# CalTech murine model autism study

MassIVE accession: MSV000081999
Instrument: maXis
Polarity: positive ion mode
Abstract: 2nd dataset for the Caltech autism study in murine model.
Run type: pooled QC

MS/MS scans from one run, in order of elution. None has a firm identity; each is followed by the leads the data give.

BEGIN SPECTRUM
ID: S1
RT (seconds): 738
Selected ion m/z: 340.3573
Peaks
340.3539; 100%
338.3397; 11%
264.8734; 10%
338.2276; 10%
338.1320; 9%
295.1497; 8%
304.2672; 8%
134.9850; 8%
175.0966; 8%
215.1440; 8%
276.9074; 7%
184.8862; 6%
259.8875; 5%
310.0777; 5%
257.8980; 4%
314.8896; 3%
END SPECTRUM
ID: Tentative composition C22H46NO+.

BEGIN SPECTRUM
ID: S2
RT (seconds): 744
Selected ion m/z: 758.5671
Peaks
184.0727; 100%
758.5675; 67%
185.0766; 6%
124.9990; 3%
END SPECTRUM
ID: A weak lead: PC 34:2, C42H80NO8P, [M+H]+.
Fragment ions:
  758.5675 = C42H81NO8P+ precursor
  184.0727 = C5H15NO4P+

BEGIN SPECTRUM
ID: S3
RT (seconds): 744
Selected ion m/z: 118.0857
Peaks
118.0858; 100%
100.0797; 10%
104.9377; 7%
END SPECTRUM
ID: Ion formula C5H12NO2+; adduct and structure open.

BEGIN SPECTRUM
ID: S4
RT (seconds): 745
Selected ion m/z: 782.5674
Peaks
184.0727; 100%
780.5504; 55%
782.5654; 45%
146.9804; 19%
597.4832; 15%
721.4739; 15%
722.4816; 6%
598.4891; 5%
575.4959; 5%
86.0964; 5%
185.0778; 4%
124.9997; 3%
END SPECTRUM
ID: Tentative composition C44H81NO8P+. Class: Glycerophospholipids.
Fragment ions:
  782.5654 = C44H81NO8P+ precursor
  184.0727 = C5H15NO4P+
  86.0964 = C5H12N+

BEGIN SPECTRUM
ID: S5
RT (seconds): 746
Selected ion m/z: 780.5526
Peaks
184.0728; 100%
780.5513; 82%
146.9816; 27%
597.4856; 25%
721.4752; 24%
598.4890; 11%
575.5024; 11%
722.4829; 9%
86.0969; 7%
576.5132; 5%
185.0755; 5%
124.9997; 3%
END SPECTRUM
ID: Tentative composition C42H80NNaO8P+. Class: Glycerophospholipids.
Fragment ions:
  780.5513 = C42H80NNaO8P+ precursor
  721.4752 = C39H71NaO8P+
  146.9816 = C2H5NaO4P+
  86.0969 = C5H12N+

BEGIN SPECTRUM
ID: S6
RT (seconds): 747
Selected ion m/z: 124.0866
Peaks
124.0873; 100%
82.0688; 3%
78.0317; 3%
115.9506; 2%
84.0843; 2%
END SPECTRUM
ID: C6H10N3+; most likely C6H9N3 as [M+H]+. No structure assigned.

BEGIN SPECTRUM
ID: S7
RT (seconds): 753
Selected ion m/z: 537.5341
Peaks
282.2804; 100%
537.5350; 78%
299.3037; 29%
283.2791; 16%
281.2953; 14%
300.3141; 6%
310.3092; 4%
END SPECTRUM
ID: Tentatively N-[2-(hexadecanoylamino)ethyl]hexadecanamide, CCCCCCCCCCCCCCCC(=O)NCCNC(=O)CCCCCCCCCCCCCCC or a related isomer (C34H68N2O2, [M+H]+). Class: Fatty Acyls.
Ranked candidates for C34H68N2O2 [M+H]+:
  N-[2-(hexadecanoylamino)ethyl]hexadecanamide, CCCCCCCCCCCCCCCC(=O)NCCNC(=O)CCCCCCCCCCCCCCC 0.48
  not listed 0.52
Fragment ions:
  537.5350 = C34H69N2O2+ precursor
  299.3037 = C18H39N2O+
  282.2804 = C18H36NO+
  281.2953 = C18H37N2+

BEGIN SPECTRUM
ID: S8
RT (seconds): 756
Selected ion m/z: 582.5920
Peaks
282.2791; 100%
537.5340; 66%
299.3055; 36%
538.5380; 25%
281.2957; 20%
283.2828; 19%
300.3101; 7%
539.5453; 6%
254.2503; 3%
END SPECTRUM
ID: [M+NH4]+ of C36H72N2O2; probably N-[2-(hexadecanoylamino)ethyl]octadecanamide, CCCCCCCCCCCCCCCCCC(=O)NCCNC(=O)CCCCCCCCCCCCCCC or a near isomer.
Ranked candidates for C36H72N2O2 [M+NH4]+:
  N-[2-(hexadecanoylamino)ethyl]octadecanamide, CCCCCCCCCCCCCCCCCC(=O)NCCNC(=O)CCCCCCCCCCCCCCC 0.70
  not listed 0.30
Fragment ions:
  537.5340 = C34H69N2O2+
  299.3055 = C18H39N2O+
  282.2791 = C18H36NO+
  281.2957 = C18H37N2+

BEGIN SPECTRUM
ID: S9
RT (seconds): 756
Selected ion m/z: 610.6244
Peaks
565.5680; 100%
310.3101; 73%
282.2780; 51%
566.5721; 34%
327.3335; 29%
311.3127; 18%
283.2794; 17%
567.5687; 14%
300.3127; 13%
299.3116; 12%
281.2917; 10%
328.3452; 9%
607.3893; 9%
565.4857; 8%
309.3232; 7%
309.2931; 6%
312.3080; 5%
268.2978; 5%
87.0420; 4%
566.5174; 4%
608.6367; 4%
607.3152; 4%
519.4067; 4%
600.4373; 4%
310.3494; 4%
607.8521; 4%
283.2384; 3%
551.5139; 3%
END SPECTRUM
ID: Candidate ion formulas, none certain: C38H80N3O2+ (score 0.33, explains 54%). Losses from the precursor: C2H7N to 565.5680.

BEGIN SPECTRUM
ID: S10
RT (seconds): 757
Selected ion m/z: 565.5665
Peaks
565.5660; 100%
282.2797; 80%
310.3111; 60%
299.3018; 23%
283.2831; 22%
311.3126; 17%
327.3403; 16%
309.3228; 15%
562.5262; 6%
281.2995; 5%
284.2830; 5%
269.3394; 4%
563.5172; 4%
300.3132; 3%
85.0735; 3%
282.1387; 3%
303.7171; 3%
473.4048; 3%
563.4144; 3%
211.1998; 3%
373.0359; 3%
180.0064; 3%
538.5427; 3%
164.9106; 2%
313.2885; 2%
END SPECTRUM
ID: [M+H]+ of C36H72N2O2; probably N-[2-(hexadecanoylamino)ethyl]octadecanamide, CCCCCCCCCCCCCCCCCC(=O)NCCNC(=O)CCCCCCCCCCCCCCC or a near isomer. Class: Fatty Acyls. A better scan would help confirm this.
Ranked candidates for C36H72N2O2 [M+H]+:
  N-[2-(hexadecanoylamino)ethyl]octadecanamide, CCCCCCCCCCCCCCCCCC(=O)NCCNC(=O)CCCCCCCCCCCCCCC 0.74
  not listed 0.26
Fragment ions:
  565.5660 = C36H73N2O2+ precursor
  310.3111 = C20H40NO+
  282.2797 = C18H36NO+

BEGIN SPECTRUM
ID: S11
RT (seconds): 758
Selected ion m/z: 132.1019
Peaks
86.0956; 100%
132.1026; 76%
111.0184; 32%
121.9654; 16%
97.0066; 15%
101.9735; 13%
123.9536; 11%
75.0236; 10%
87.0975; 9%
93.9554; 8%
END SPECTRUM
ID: C6H14NO2+; most likely C6H13NO2 as [M+H]+. No structure assigned. Class: Carboxylic acids and derivatives. A better scan would help confirm this.
Ranked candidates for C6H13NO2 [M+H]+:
  Leucine, CC(C)CC(N)C(=O)O 0.23
  Isoleucine, CCC(C)C(N)C(=O)O 0.05
  not listed 0.72
Fragment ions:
  132.1026 = C6H14NO2+ precursor
  86.0956 = C5H12N+

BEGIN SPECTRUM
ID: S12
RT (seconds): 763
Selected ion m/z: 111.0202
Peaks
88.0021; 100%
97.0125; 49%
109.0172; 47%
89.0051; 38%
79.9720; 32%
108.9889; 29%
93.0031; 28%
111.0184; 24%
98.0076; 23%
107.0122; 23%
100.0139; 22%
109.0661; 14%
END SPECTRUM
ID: Tentative composition C2H8O3P+. A better scan would help confirm this. Some main peaks are unassigned, so the spectrum may be mixed.

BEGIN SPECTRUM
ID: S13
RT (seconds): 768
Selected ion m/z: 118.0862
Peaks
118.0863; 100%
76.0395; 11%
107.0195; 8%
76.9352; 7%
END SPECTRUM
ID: Ion formula C5H12NO2+; adduct and structure open.

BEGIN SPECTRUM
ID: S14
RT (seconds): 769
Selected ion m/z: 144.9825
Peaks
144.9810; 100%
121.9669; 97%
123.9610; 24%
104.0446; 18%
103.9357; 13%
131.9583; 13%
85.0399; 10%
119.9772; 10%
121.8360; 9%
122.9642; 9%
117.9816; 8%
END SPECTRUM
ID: Reads as inorganic or metal-containing ion.

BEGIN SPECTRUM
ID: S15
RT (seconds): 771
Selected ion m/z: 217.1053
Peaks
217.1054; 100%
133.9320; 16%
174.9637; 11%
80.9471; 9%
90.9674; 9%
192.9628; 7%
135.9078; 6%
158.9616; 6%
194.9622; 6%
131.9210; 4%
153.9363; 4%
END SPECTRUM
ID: Reads as inorganic or metal-containing ion. A better scan would help confirm this.

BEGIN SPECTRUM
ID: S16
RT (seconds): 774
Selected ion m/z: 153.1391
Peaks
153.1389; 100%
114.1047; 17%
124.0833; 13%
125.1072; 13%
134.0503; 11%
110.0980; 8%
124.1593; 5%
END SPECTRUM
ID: Tentative composition C9H17N2+.
